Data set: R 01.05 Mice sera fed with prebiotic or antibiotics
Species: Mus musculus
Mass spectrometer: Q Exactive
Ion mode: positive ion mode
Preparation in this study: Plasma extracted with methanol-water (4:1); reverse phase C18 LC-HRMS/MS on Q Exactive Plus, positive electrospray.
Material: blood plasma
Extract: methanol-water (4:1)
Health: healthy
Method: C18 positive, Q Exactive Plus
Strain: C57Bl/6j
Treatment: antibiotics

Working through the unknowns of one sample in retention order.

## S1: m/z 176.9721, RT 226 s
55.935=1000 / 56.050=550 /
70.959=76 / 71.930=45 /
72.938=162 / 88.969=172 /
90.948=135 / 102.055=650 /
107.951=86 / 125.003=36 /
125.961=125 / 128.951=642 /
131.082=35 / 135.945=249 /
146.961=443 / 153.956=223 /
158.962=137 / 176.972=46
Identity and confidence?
Likely inorganic or metal-containing ion. A better scan would help confirm this.

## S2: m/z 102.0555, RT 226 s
56.050=133 C3H6N+ loss of CH2O2 / 56.058=25 /
56.966=387 / 57.034=208 C3H5O+ loss of CH3NO /
57.071=22 / 58.066=42 C3H8N+ loss of CO2 /
60.045=115 C2H6NO+ loss of C2H2O / 69.088=21 /
74.061=154 C3H8NO+ loss of CO / 78.998=21 /
84.045=119 C4H6NO+ loss of H2O / 85.029=1000 C4H5O2+ loss of NH3 /
97.008=116 / 102.055=181 C4H8NO2+ precursor
Best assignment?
Likely formula C4H7NO2 ([M+H]+, ion C4H8NO2+).
Structure candidates for C4H7NO2 [M+H]+, most likely first: Acetoacetamide, CC(=O)CC(N)=O 0.27; none of these 0.73

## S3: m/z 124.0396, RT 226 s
84.902=49 / 87.065=38 /
96.045=181 C5H6NO+ loss of CO / 101.915=39 /
110.108=39 / 112.040=268 /
124.040=1000 C6H6NO2+ precursor
Best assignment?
Likely formula C6H5NO2 ([M+H]+, ion C6H6NO2+).
Structure candidates for C6H5NO2 [M+H]+, most likely first: Isonicotinic acid, O=C(O)c1ccncc1 0.14; none of these 0.86

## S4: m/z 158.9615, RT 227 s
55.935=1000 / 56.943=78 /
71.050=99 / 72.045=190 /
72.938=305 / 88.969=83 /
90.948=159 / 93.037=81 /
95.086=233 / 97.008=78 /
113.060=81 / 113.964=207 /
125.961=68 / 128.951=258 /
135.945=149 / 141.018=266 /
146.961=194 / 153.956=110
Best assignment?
Likely iron adduct ion: FeC3H5NO3+.

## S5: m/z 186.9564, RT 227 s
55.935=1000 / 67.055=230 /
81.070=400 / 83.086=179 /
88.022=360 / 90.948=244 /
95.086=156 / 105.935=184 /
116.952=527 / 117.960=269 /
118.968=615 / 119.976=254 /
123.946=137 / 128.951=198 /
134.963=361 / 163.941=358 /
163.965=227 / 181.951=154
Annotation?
Likely inorganic or metal-containing ion.

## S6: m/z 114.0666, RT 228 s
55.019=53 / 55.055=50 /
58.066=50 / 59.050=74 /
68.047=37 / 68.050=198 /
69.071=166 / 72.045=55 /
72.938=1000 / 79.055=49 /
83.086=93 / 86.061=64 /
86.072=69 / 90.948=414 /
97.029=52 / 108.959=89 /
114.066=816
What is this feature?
Ion formula probably C4H8N3O+.

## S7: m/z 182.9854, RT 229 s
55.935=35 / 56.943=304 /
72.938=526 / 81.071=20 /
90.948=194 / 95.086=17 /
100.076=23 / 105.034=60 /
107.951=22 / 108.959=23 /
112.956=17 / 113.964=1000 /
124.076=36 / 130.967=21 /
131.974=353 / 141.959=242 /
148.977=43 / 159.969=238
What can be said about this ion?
Likely inorganic or metal-containing ion.

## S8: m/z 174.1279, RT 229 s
57.071=38 C4H9+ / 68.058=38 /
102.905=27 / 118.066=116 C8H8N+ loss of C4H8 /
128.019=31 / 129.131=27 /
132.081=165 C9H10N+ loss of C3H6 / 133.008=40 /
144.081=34 C10H10N+ loss of C2H6 / 151.939=50 /
159.104=51 C11H13N+• / 174.128=1000 C12H16N+ precursor
Which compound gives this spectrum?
Tentatively 2,2,4-Trimethyl-1,2-dihydroquinoline, CC1=CC(C)(C)Nc2ccccc21 (C12H15N, [M+H]+).
Structure candidates for C12H15N [M+H]+, most likely first: 2,2,4-Trimethyl-1,2-dihydroquinoline, CC1=CC(C)(C)Nc2ccccc21 0.55; 2,3,6,7,8,9-hexahydro-1H-benzo[g]indole, c1cc2c(c3c1CCCC3)NCC2 0.04; 4,4-dimethyl-5-phenyl-2,3-dihydropyrrole, CC1(C)CCN=C1c1ccccc1 0.04; none of these 0.37
